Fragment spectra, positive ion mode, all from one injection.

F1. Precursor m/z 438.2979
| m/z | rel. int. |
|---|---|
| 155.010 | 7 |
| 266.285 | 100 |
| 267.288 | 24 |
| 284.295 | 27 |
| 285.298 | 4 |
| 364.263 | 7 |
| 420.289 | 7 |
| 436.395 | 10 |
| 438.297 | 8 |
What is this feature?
Probably LPE O-16:1, C21H44NO6P, as [M+H]+. This scan alone may not settle the call. Eluted at 301 s.
Assigned peaks: m/z 155.010 C3H8O5P+ | m/z 266.285 C18H36N+ | m/z 284.295 C18H38NO+ | m/z 438.297 C21H45NO6P+ precursor

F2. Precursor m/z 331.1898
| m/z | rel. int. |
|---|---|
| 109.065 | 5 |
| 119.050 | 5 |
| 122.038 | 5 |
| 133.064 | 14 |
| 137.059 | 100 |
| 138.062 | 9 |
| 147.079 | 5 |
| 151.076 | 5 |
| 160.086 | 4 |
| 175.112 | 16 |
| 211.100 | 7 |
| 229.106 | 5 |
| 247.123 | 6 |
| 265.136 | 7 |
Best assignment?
C20H27O4+; most likely C20H26O4 as [M+H]+. No structure assigned. This ion alone may not settle the call. Eluted at 266 s.
Assigned peaks: m/z 109.065 C7H9O+ | m/z 119.050 C8H7O+ | m/z 137.059 C8H9O2+ | m/z 151.076 C9H11O2+ | m/z 175.112 C12H15O+

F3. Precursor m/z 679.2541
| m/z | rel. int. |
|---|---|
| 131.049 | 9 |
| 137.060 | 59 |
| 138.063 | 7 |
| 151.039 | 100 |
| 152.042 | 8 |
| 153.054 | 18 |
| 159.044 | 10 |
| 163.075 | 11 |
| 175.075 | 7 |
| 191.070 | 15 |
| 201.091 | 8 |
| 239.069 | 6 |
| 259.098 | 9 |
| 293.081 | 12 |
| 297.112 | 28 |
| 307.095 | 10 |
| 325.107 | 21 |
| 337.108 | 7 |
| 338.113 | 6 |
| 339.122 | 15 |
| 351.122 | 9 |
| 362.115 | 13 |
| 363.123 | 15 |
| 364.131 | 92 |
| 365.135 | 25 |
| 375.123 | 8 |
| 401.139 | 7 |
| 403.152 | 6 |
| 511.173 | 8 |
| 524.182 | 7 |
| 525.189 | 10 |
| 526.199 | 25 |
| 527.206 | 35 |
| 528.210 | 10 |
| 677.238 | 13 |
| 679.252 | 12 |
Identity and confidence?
Fragments with one fitting formula: 153.054 C8H9O3+, 137.060 C8H9O2+. Eluted at 255 s.

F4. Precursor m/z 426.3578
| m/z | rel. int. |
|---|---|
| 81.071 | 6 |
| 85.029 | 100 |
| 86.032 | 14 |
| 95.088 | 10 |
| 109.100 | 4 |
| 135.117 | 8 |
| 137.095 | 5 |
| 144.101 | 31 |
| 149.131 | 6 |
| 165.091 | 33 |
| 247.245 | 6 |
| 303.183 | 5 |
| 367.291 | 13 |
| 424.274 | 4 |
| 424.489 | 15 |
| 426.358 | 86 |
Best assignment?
Composition C25H48NO4+; not identified further. Class: Fatty Acyls. This scan alone may not settle the call. Eluted at 340 s.
Assigned peaks: m/z 81.071 C6H9+ | m/z 85.029 C4H5O2+ | m/z 135.117 C10H15+ | m/z 144.101 C7H14NO2+ | m/z 165.091 C10H13O2+ | m/z 426.358 C25H48NO4+ precursor

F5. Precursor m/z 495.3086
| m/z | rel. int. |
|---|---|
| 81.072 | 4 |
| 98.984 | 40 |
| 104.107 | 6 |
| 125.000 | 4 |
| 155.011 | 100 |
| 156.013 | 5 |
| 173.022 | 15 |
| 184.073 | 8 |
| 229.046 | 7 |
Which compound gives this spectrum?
C24H48O8P+; most likely C24H47O8P as [M+H]+. No structure assigned. Class: Glycerophospholipids. Eluted at 329 s.
Assigned peaks: m/z 98.984 H4O4P+ | m/z 125.000 C2H6O4P+ | m/z 155.011 C3H8O5P+ | m/z 173.022 C3H10O6P+ | m/z 229.046 C6H14O7P+

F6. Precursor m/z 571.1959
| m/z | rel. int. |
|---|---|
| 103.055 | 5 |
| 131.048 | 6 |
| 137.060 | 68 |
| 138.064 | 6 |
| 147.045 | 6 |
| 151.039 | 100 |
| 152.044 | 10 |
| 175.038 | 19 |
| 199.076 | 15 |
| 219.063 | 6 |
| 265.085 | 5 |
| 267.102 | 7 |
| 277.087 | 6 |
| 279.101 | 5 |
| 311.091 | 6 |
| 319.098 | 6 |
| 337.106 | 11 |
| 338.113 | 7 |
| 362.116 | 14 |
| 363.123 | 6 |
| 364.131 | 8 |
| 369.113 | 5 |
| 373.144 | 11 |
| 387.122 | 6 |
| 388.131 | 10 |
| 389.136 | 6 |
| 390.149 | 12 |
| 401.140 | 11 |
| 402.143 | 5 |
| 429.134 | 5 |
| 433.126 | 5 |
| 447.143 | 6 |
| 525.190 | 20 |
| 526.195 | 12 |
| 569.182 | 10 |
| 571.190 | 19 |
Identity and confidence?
Neutral losses: CH2O2 to 525.190. Fragments with one fitting formula: 137.060 C8H9O2+. Eluted at 232 s.

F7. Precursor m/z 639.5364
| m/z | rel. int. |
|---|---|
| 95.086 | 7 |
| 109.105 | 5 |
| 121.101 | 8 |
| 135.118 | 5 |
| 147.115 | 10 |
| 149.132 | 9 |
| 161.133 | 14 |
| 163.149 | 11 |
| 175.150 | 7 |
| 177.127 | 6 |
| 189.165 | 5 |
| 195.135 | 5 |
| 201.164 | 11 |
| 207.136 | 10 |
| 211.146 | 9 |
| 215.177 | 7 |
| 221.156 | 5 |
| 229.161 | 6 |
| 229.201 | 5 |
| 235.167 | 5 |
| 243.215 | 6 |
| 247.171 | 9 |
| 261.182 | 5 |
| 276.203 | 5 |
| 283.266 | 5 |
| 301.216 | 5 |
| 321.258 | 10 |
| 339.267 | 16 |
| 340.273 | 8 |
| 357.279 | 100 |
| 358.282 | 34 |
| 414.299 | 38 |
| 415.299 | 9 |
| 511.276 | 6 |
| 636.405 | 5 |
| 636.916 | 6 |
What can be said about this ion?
Ion formula probably C42H71O4+. Class: Steroids and steroid derivatives. Eluted at 376 s.
Assigned peaks: m/z 95.086 C7H11+ | m/z 121.101 C9H13+ | m/z 149.132 C11H17+ | m/z 161.133 C12H17+ | m/z 163.149 C12H19+ | m/z 177.127 C12H17O+ | m/z 201.164 C15H21+ | m/z 301.216 C20H29O2+ | m/z 321.258 C24H33+ | m/z 339.267 C24H35O+ | m/z 357.279 C24H37O2+

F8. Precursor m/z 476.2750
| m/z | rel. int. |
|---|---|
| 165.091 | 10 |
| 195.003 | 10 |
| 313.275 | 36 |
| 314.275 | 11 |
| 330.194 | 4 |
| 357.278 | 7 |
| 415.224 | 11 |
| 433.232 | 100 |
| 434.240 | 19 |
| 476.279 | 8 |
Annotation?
A weak lead: LPE 16:0, C21H44NO7P, [M+Na]+. Eluted at 291 s.
Assigned peaks: m/z 165.091 C10H13O2+ | m/z 195.003 C3H9NaO6P+ | m/z 433.232 C19H39NaO7P+ (C2H5N lost) | m/z 476.279 C21H44NNaO7P+ precursor

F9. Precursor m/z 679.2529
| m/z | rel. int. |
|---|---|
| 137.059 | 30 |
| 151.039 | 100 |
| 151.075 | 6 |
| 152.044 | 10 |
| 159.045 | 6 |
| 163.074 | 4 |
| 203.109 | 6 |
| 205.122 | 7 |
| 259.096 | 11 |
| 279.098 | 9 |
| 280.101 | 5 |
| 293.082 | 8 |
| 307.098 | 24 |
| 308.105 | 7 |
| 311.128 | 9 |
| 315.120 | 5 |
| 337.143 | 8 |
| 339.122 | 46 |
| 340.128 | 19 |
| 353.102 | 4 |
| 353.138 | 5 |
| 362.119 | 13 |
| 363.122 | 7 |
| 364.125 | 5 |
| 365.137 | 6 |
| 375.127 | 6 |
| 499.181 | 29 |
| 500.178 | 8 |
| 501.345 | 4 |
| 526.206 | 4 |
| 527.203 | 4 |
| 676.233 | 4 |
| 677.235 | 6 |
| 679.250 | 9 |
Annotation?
Fragments with one fitting formula: 151.075 C9H11O2+, 151.039 C8H7O3+. Eluted at 270 s.

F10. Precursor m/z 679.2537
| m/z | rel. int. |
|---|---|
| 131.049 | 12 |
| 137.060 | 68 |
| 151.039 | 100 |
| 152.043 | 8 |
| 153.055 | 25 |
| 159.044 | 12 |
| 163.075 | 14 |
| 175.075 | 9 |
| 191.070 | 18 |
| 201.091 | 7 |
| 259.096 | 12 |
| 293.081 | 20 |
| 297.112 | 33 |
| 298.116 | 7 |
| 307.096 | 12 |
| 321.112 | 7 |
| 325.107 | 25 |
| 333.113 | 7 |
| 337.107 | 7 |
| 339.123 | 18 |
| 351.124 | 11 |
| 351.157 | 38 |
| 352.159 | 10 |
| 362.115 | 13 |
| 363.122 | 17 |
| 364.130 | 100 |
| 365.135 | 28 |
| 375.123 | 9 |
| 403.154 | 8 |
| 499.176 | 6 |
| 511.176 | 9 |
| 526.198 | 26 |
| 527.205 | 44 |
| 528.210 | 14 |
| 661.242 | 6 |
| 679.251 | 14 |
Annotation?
Fragments with one fitting formula: 153.055 C8H9O3+, 137.060 C8H9O2+. Eluted at 254 s.

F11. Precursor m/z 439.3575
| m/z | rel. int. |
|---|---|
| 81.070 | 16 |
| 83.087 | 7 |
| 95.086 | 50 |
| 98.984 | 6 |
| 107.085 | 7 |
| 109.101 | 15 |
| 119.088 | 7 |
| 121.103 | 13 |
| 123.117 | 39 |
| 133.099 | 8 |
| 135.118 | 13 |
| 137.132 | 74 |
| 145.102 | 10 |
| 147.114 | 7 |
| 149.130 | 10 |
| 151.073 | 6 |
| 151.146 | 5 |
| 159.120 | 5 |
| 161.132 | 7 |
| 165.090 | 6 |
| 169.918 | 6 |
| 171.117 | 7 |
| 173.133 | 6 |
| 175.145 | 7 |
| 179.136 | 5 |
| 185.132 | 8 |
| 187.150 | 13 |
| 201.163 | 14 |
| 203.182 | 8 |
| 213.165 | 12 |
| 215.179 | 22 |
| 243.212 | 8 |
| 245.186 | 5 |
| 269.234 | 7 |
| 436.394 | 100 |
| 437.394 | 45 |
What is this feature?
Composition C30H47O2+; not identified further. Class: Prenol lipids. Eluted at 376 s.
Structure candidates for C30H48O3 [M+H-H2O]+, most likely first: Betulinic Acid, C=C(C)C1CCC2(C(=O)O)CCC3(C)C(CCC4C5(C)CCC(O)C(C)(C)C5CCC43C)C12 (0.10) | something else (0.90)
Assigned peaks: m/z 81.070 C6H9+ | m/z 95.086 C7H11+ | m/z 107.085 C8H11+ | m/z 109.101 C8H13+ | m/z 123.117 C9H15+ | m/z 137.132 C10H17+ | m/z 145.102 C11H13+ | m/z 161.132 C12H17+ | m/z 165.090 C10H13O2+ | m/z 171.117 C13H15+ | m/z 173.133 C13H17+ | m/z 185.132 C14H17+ | m/z 201.163 C15H21+ | m/z 215.179 C16H23+

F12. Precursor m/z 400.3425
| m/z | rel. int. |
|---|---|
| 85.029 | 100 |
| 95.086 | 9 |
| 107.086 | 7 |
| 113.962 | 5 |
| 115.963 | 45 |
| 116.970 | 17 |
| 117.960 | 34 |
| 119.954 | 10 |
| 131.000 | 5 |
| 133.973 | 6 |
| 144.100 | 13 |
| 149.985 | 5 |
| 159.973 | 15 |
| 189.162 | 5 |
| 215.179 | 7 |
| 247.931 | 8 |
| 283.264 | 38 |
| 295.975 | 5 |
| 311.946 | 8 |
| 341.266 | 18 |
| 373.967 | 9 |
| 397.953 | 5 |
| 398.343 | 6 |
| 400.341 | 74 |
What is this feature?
Composition C23H46NO4+; not identified further. Eluted at 325 s.

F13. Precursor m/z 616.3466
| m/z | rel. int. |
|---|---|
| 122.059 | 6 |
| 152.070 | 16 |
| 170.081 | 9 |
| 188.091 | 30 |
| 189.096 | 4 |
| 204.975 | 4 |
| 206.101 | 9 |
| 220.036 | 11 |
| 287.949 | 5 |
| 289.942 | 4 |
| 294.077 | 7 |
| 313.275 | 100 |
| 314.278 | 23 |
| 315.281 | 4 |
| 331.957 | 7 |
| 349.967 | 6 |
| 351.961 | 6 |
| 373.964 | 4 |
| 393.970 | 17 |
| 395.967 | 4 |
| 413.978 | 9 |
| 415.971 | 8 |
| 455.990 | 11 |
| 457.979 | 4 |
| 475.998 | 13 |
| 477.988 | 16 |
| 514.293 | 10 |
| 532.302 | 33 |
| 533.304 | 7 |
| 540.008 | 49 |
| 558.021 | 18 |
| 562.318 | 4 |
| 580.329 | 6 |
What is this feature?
C27H55NO12P+; most likely C27H54NO12P as [M+H]+. No structure assigned. Eluted at 279 s.

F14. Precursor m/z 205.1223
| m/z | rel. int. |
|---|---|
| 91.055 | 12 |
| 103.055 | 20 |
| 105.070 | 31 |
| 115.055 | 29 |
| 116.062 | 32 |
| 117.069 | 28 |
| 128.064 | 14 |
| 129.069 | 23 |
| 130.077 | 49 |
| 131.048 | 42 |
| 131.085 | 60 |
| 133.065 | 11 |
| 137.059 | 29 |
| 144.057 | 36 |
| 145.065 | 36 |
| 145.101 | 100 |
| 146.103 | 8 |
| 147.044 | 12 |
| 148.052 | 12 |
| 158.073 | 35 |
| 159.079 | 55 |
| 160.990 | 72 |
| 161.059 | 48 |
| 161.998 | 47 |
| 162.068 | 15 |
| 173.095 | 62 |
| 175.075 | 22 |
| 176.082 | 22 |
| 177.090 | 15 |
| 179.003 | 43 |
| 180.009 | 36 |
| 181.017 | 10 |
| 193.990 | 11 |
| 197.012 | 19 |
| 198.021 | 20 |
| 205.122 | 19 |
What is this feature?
Ion formula probably C13H17O2+. Eluted at 252 s.
Assigned peaks: m/z 91.055 C7H7+ | m/z 103.055 C8H7+ | m/z 105.070 C8H9+ | m/z 115.055 C9H7+ (C4H10O2 lost) | m/z 116.062 C9H8+• | m/z 117.069 C9H9+ (C4H8O2 lost) | m/z 129.069 C10H9+ (C3H8O2 lost) | m/z 130.077 C10H10+• | m/z 131.048 C9H7O+ (C4H10O lost) | m/z 131.085 C10H11+ (C3H6O2 lost) | m/z 133.065 C9H9O+ (C4H8O lost) | m/z 137.059 C8H9O2+ (C5H8 lost) | m/z 144.057 C10H8O+• | m/z 145.065 C10H9O+ (C3H8O lost) | m/z 145.101 C11H13+ (C2H4O2 lost) | m/z 147.044 C9H7O2+ (C4H10 lost) | m/z 148.052 C9H8O2+• | m/z 158.073 C11H10O+• | m/z 161.059 C10H9O2+ (C3H8 lost) | m/z 162.068 C10H10O2+• | m/z 173.095 C12H13O+ (CH4O lost) | m/z 175.075 C11H11O2+ (C2H6 lost) | m/z 205.122 C13H17O2+ precursor

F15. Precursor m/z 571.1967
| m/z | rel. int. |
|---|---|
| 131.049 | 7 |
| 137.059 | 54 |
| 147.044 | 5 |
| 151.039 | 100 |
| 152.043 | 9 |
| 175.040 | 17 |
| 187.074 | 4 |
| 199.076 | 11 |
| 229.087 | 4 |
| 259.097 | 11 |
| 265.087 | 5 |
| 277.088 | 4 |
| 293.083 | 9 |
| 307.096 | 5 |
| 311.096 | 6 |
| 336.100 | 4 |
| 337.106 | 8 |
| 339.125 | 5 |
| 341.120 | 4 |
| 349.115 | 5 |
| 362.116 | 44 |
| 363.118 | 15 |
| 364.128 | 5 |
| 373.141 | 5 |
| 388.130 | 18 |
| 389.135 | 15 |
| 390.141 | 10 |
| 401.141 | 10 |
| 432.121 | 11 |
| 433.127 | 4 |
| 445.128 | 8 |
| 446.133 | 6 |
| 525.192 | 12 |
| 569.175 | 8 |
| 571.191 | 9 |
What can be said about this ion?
Neutral losses: CH2O2 to 525.192. Fragments with one fitting formula: 151.039 C8H7O3+. Eluted at 234 s.
